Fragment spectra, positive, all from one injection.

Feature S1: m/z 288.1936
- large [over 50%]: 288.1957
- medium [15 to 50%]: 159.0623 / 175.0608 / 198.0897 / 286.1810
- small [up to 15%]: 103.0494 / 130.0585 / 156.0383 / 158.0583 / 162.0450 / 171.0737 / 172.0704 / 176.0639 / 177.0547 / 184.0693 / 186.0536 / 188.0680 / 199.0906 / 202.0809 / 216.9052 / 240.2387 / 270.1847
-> Ion formula probably C18H26NO2+. Retention time: 239 s.

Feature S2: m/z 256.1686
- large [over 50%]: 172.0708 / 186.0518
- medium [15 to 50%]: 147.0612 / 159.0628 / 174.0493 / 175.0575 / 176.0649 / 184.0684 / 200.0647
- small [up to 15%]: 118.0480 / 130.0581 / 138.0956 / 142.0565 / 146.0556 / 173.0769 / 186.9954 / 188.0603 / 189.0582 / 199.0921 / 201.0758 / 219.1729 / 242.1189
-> Ion formula probably C17H22NO+. This scan alone may not settle the call. Some main peaks are unassigned, so the spectrum may be mixed. Retention time: 253 s.

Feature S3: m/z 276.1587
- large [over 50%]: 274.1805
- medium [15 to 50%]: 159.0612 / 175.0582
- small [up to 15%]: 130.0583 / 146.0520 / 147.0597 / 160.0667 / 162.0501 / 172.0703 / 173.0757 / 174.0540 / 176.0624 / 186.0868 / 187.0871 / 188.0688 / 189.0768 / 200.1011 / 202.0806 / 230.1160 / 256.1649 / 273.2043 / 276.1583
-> Ion formula probably C16H22NO3+. Some main peaks are unassigned, so the spectrum may be mixed. Retention time: 257 s.

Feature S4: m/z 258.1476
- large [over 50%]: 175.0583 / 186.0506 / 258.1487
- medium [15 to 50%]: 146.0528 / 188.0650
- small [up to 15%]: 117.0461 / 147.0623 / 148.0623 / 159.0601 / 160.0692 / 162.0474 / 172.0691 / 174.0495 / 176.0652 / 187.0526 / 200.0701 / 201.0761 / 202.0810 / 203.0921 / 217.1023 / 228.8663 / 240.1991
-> Ion formula probably C16H20NO2+. Some main peaks are unassigned, so the spectrum may be mixed. Retention time: 259 s.

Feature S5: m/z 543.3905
- large [over 50%]: 272.1997 [C18H26NO+]
- medium [15 to 50%]: 270.1836 [C18H24NO+] / 273.2015
- small [up to 15%]: 159.0546 / 185.0782 / 271.1920 / 275.2301 / 288.1877
-> Ion formula probably C36H51N2O2+. Retention time: 272 s.

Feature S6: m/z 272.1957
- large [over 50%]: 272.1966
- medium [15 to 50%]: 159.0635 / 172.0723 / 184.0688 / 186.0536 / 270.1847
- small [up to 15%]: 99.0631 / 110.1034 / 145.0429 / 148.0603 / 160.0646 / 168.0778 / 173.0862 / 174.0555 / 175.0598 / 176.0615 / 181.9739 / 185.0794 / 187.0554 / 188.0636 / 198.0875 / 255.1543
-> Reads as magnesium adduct ion (MgC13H27N3Na+). Retention time: 276 s.

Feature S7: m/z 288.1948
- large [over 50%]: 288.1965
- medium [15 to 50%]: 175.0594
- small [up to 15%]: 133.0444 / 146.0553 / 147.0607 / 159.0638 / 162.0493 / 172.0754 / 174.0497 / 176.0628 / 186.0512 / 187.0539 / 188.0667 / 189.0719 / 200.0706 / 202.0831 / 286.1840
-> Ion formula probably C18H26NO2+. This scan alone may not settle the call. Retention time: 288 s.

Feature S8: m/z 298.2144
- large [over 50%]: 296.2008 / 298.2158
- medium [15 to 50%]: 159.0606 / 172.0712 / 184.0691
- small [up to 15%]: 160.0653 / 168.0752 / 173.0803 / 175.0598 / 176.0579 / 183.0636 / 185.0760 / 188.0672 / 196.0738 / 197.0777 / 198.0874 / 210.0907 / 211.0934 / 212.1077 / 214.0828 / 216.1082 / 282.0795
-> Ion formula probably C20H28NO+. Retention time: 289 s.

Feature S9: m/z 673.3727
- large [over 50%]: 315.1064 / 381.2609 / 673.3789 [C32H58NaO13+ (precursor)]
- medium [15 to 50%]: 211.1225 / 382.2616 / 503.2440 / 527.3146 [C26H48NaO9+]
- small [up to 15%]: 85.0149 / 98.9618 / 169.0384 / 191.0148 / 203.0176 / 263.0488 / 316.1064 / 332.1485 / 333.1151 / 357.1870 / 373.2199 / 504.2403 / 525.8436 / 528.3148 / 537.2266
-> Ion formula probably C32H58NaO13+. Retention time: 297 s.
Chance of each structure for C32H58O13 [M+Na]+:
- Rha-Rha-C10-C10, CCCCCCCC(CC(=O)O)OC(=O)CC(CCCCCCC)OC1OC(C)C(O)C(O)C1OC1OC(C)C(O)C(O)C1O, p=38%
- CCCCCCCC(CC(=O)O)OC(=O)CC(CCCCCCC)OC1OC(C)C(O)C(OC2OC(C)C(O)C(O)C2O)C1O, p=5%
- other, p=57%

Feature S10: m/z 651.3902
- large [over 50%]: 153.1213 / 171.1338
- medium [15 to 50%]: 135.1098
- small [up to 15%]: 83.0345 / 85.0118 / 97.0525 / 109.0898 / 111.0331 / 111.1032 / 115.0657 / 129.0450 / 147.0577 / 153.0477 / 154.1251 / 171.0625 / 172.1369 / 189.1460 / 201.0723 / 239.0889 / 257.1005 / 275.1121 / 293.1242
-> Ion formula probably C32H59O13+. This scan alone may not settle the call. Some main peaks are unassigned, so the spectrum may be mixed. Retention time: 297 s.

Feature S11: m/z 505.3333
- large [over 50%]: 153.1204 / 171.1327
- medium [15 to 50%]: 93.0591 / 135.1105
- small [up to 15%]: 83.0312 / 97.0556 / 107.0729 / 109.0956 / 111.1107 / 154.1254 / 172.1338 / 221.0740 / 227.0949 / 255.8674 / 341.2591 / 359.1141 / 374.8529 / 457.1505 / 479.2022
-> Ion formula probably C26H49O9+. This scan alone may not settle the call. Some main peaks are unassigned, so the spectrum may be mixed. Retention time: 300 s.

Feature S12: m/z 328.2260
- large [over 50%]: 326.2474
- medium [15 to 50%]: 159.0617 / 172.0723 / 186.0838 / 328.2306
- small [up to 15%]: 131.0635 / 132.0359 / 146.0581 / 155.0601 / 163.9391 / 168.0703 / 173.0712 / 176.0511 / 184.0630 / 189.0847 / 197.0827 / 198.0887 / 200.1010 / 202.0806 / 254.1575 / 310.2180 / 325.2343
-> Ion formula probably C21H30NO2+. This scan alone may not settle the call. Some main peaks are unassigned, so the spectrum may be mixed. Retention time: 305 s.

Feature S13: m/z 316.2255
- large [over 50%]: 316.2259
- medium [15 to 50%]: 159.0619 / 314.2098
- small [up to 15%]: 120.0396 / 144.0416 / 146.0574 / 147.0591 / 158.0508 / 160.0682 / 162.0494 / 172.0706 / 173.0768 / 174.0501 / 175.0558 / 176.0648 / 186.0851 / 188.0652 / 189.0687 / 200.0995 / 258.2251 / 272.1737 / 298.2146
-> Ion formula probably C20H30NO2+. This scan alone may not settle the call. Retention time: 307 s.

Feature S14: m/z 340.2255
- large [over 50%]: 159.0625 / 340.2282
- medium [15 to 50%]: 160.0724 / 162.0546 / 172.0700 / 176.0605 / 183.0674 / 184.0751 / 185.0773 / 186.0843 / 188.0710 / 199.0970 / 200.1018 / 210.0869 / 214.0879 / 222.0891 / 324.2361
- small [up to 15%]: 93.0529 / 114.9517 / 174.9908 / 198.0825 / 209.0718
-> Ion formula probably C22H30NO2+. This scan alone may not settle the call. Some main peaks are unassigned, so the spectrum may be mixed. Retention time: 310 s.

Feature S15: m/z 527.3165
- large [over 50%]: 211.1257 / 381.2601 [C20H38NaO5+] / 527.3157 [C26H48NaO9+ (precursor)]
- medium [15 to 50%]: 357.1856 [C16H30NaO7+] / 382.2609
- small [up to 15%]: 153.1292 / 169.0363 / 187.0478 / 188.0692 / 212.1293 / 219.0127 / 239.0441 / 245.1037 [C11H17O6+] / 263.0339 / 269.1373 / 288.1379 / 313.1033 / 330.7669 / 358.1909 / 359.1745 / 383.2552 / 423.2287
-> [M+Na]+ of C26H48O9; probably Rha-C10-C10, CCCCCCCC(CC(=O)O)OC(=O)CC(CCCCCCC)OC1OC(C)C(O)C(O)C1O or a near isomer. Likely class: Fatty Acyls. Retention time: 311 s.
Chance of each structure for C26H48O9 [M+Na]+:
- Rha-C10-C10, CCCCCCCC(CC(=O)O)OC(=O)CC(CCCCCCC)OC1OC(C)C(O)C(O)C1O, p=77%
- other, p=23%

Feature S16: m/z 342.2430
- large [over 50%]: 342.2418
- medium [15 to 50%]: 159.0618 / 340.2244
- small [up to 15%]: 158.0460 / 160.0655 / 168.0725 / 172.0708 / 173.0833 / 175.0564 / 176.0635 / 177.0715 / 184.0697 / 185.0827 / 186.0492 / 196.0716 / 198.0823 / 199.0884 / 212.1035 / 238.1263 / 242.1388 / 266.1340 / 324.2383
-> Ion formula probably C22H32NO2+. This scan alone may not settle the call. Retention time: 312 s.

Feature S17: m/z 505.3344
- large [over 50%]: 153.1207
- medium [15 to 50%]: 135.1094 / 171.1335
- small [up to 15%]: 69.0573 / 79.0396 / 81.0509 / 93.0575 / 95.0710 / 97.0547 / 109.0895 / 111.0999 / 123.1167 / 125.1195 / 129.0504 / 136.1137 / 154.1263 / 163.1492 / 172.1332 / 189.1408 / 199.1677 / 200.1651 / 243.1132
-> Ion formula probably C26H49O9+. This scan alone may not settle the call. Some main peaks are unassigned, so the spectrum may be mixed. Retention time: 320 s.

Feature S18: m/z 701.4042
- large [over 50%]: 315.1041 / 409.2920 / 701.4119 [C34H62NaO13+ (precursor)]
- medium [15 to 50%]: 333.1136 / 503.2466 / 555.3536
- small [up to 15%]: 169.0405 / 187.0566 [C6H12NaO5+] / 197.0119 / 211.1279 / 247.1248 / 269.1281 / 316.1107 / 316.2624 / 324.1133 / 357.2020 / 410.2910 / 425.2267 / 504.2602 / 531.2921 / 556.3506 / 627.1223
-> Tentatively CCCCCCCCCC(CC(=O)O)OC(=O)CC(CCCCCCC)OC1OC(C)C(O)C(O)C1OC1OC(C)C(O)C(O)C1O or a related isomer (C34H62O13, [M+Na]+). Likely class: Fatty Acyls. Retention time: 326 s.
Chance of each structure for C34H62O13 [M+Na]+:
- CCCCCCCCCC(CC(=O)O)OC(=O)CC(CCCCCCC)OC1OC(C)C(O)C(O)C1OC1OC(C)C(O)C(O)C1O, p=38%
- other, p=62%

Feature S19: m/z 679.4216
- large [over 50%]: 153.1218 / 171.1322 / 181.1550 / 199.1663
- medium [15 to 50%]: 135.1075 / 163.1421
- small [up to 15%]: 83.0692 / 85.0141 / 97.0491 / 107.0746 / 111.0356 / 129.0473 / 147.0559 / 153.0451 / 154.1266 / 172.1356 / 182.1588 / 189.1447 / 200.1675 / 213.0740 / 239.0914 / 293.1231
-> Ion formula probably C34H63O13+. This scan alone may not settle the call. Some main peaks are unassigned, so the spectrum may be mixed. Retention time: 326 s.

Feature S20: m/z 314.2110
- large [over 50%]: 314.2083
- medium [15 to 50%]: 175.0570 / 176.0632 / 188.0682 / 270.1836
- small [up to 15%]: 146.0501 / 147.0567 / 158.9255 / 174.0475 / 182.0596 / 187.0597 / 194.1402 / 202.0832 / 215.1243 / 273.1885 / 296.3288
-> Ion formula probably C20H28NO2+. This scan alone may not settle the call. Some main peaks are unassigned, so the spectrum may be mixed. Retention time: 339 s.

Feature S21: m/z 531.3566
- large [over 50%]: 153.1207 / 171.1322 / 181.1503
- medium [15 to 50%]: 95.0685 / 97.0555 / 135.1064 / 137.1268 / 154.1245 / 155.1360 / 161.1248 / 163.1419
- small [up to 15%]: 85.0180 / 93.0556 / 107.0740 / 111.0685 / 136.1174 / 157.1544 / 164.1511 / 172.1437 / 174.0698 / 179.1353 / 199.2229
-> The ion is C28H51O9+. This scan alone may not settle the call. Some main peaks are unassigned, so the spectrum may be mixed. Retention time: 339 s.

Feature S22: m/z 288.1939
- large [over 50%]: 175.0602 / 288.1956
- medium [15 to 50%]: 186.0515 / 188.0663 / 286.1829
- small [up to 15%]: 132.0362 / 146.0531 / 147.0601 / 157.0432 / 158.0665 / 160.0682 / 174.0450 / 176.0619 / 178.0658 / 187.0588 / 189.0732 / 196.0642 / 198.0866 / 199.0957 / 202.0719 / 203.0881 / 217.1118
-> Ion formula probably C18H26NO2+. This scan alone may not settle the call. Some main peaks are unassigned, so the spectrum may be mixed. Retention time: 349 s.

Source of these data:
Species: Pseudomonas aeruginosa
Mass spectrometer: microTOF LC
Preparation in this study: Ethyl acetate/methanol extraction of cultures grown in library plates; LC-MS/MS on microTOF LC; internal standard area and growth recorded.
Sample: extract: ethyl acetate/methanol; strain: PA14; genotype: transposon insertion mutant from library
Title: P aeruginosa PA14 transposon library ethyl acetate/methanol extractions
